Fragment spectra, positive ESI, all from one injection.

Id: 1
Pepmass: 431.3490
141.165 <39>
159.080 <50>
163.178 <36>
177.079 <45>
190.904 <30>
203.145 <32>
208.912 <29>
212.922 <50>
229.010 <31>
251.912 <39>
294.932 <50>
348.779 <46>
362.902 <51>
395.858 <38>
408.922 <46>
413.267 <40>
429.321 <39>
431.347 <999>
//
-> Tentative composition C26H48NaO3+. Another ion of the same compound would help confirm this. Eluted at 9.1 min.

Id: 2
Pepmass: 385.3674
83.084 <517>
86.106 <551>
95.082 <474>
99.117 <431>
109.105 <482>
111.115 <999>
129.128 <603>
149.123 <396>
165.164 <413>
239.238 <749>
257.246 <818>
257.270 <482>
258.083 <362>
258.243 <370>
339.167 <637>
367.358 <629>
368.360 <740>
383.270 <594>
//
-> Tentative composition C24H49O3+. Much of the strong signal is not assigned to this ion. Eluted at 9.4 min.

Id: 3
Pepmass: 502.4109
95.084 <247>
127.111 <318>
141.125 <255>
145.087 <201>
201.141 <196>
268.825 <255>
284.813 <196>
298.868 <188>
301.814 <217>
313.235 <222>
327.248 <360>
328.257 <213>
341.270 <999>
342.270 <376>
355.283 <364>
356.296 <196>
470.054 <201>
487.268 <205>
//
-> Tentative composition C28H56NO6+. Eluted at 9.5 min.

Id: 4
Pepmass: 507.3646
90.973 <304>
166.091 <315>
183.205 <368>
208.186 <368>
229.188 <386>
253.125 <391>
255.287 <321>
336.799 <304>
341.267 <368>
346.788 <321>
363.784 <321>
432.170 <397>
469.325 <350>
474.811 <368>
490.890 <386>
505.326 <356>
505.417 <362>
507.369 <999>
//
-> Tentative composition C28H52NaO6+. Another ion of the same compound would help confirm this. Much of the strong signal is not assigned to this ion. Eluted at 9.5 min.

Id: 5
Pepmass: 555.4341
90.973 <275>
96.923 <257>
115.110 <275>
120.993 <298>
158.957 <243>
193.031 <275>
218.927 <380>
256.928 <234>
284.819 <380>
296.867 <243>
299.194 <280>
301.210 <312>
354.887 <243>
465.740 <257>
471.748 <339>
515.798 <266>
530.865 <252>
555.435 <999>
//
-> Tentative composition C34H60NaO4+. Another ion of the same compound would help confirm this. Much of the strong signal is not assigned to this ion. Eluted at 9.7 min.

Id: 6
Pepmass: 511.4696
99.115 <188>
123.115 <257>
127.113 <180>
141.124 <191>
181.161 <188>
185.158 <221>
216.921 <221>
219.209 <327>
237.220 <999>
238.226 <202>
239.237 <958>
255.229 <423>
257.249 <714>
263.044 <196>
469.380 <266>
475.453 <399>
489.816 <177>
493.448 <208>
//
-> Tentative composition C32H63O4+. Much of the strong signal is not assigned to this ion. Eluted at 9.7 min.

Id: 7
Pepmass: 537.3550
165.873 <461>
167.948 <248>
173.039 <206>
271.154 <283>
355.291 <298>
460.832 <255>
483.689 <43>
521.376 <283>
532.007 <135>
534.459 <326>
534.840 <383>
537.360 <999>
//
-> Tentative composition C29H54KO6+. Another ion of the same compound would help confirm this. Eluted at 9.8 min.

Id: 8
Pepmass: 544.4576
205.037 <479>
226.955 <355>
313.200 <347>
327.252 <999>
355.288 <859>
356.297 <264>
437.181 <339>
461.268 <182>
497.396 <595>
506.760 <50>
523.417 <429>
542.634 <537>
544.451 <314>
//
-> Tentative composition C31H62NO6+. Eluted at 9.8 min.

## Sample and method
Source given for the study: Homo sapiens
Mass spectrometer: maXis
Study design: Personal beauty products brought in by volunteers were analysed by LC-MS/MS to catalogue ingredients that later appear on skin. The products were sampled before the study (T0) and when volunteers returned to their normal routine (weeks 7-9). Each run is one product from one volunteer.
This injection: material: personal beauty product; method: UPLC-Q-TOF maXis positive mode
Data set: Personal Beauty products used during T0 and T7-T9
